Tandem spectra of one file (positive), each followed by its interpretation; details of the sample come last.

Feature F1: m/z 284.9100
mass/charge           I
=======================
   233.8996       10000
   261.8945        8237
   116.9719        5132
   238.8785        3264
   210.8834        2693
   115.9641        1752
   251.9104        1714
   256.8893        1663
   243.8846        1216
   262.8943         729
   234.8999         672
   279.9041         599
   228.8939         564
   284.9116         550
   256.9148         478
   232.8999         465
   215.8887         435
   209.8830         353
Reads as inorganic or metal-containing ion. (p = 0.80). RT 8.4 min.

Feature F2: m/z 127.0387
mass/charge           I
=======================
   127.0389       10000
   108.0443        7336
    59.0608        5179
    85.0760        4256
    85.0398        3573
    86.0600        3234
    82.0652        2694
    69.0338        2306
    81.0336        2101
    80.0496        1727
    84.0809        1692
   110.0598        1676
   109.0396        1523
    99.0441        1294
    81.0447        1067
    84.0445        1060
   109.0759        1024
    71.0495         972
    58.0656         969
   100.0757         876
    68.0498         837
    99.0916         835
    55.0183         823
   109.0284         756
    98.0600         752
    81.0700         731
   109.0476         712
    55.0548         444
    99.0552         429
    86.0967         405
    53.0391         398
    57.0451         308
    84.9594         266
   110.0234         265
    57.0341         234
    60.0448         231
Precursor loses H2O to 109.0284, CO to 99.0441, CH2O2 to 81.0336. Low-mass fragments fit 99.0441 C5H7O2+, 85.0398 C3H5N2O+, 81.0447 C4H5N2+, 81.0336 C5H5O+, 71.0495 C4H7O+, 69.0338 C4H5O+, 55.0548 C4H7+, 55.0183 C3H3O+, 53.0391 C4H5+. RT 8.4 min.

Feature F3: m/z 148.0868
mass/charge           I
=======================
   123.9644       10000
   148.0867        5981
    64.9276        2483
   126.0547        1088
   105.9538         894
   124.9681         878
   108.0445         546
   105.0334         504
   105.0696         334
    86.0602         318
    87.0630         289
Ion formula C8H10N3+; adduct and structure open. Another ion of the same compound would help confirm this. Some main peaks are unassigned, so the spectrum may be mixed. RT 8.3 min.

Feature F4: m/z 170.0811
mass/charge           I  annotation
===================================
   149.9405       10000
    89.0709        8105
   130.0498        7480 C5H8NO3+ (loss of C3H4)
    72.0446        6362 C3H6NO+ (loss of C5H6O2)
   100.0756        5786 C5H10NO+ (loss of C3H2O2)
    84.0445        5586 C4H6NO+ (loss of C4H6O2)
    90.9032        3704
   131.9294        3328
    97.0648        3196 C6H9O+ (loss of C2H3NO2)
   154.0863        2544
   126.0912        2480 C7H12NO+ (loss of CO2)
   148.9436        2417
    83.0857        1931 C6H11+ (loss of C2HNO3)
    55.0184        1777    C3H3O+
    69.0702        1774     C5H9+
    86.0964        1772 C5H12N+ (loss of C3O3)
   130.0866         829
    89.9062         798
   112.0757         729 C6H10NO+ (loss of C2H2O2)
   108.0420         644
    59.0608         613
   114.0914         504 C6H12NO+ (loss of C2O2)
   126.0546         485 C6H8NO2+ (loss of C2H4O)
    84.0811         483 C5H10N+ (loss of C3H2O3)
    72.0810         477 C4H10N+ (loss of C4H2O3)
    55.0546         462     C4H7+
    70.0654         443    C4H8N+
    58.0655         419    C3H8N+
   125.0592         385
   109.0640         340
    67.0545         330
Ion formula C8H12NO3+; adduct and structure open. This scan alone may not settle the call. (p = 0.98). RT 8.3 min.

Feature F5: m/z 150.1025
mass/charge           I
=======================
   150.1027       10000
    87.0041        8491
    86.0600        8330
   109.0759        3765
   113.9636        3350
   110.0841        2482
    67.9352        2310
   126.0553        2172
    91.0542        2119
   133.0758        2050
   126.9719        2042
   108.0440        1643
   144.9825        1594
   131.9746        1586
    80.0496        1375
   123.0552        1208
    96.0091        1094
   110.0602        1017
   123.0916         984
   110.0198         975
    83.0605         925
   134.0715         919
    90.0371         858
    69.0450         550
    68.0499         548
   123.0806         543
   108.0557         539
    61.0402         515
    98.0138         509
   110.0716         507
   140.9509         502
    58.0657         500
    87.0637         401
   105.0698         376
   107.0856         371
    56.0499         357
Ion formula probably C8H12N3+. RT 8.3 min.

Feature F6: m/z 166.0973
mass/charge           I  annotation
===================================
   124.0868       10000 C6H10N3+ (loss of C2H2O)
   166.0974        6587 C8H12N3O+ precursor
   125.0821        4253
   120.0807        3245
    84.9597        3167
   124.0505        3140 C5H6N3O+ (loss of C3H6)
    83.0605        2778 C4H7N2+ (loss of C4H5NO)
   148.0866        2089 C8H10N3+ (loss of H2O)
   125.0709        1185 C6H9N2O+ (loss of C2H3N)
   142.9667        1141
   142.0607        1076
   107.0602        1028 C6H7N2+ (loss of C2H5NO)
   149.0707         965 C8H9N2O+ (loss of NH3)
    59.0608         894   C2H7N2+
   149.0824         815
   108.0447         742 C6H6NO+ (loss of C2H6N2)
   102.9699         713
   115.9640         547
    84.0445         478 C4H6NO+ (loss of C4H6N2)
   120.9808         364
   116.9718         230
   109.0759         220
   107.0852         206
Ion C8H12N3O+, likely [M+H]+ of C8H11N3O; structure open. (p = 0.84). RT 8.3 min.
Chance of each structure for C8H11N3O [M+H]+: CC(=O)Nc1cc(C)cc(N)n1 (in silico), p=0.05; CC(=O)Nc1c(N)cccc1N (in silico), p=0.04; CC(=O)Nc1ccc(C)c(N)n1 (in silico), p=0.03; other, p=0.88

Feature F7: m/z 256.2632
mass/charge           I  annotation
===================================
   256.2632       10000 C16H34NO+ precursor
    84.0808        1913   C5H10N+
    69.0703        1353     C5H9+
    83.0855         625    C6H11+
    55.0546         619     C4H7+
    97.1010         591    C7H13+
    70.0653         444    C4H8N+
   133.0859         441
    89.0597         440
   167.0848         421
   214.9618         326
   108.1007         308
    71.0858         253    C5H11+
Ion formula probably C16H34NO+. (p = 0.51). RT 8.3 min.

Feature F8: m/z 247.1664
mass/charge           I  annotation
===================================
   124.0869       10000  C6H10N3+
   182.9707        2170
   138.9804        1880
    91.0542        1515     C7H7+
   129.0658         904
    84.0445         341
   189.1141         291
   148.0867         267
   165.1136         264
   134.9859         256
   205.9863         252
   152.9598         249
   206.1410         220
   136.0756         216
    90.9473         207
Ion C12H19N6+, likely [2M+H]+ of C6H9N3; structure open. Another ion of the same compound would help confirm this. (p = 0.77). RT 8.3 min.

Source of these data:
Species: Homo sapiens
Instrument: Q Exactive
Preparation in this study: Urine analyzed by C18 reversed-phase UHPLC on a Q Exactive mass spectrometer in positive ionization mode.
This injection: method: C18 RP-UHPLC positive mode, Q Exactive; material: urine; clinical group: healthy
Data set: SEED Grants - - Urine
Keywords: GNPS, Urine, SEED Grants, Metabolomics
Accession: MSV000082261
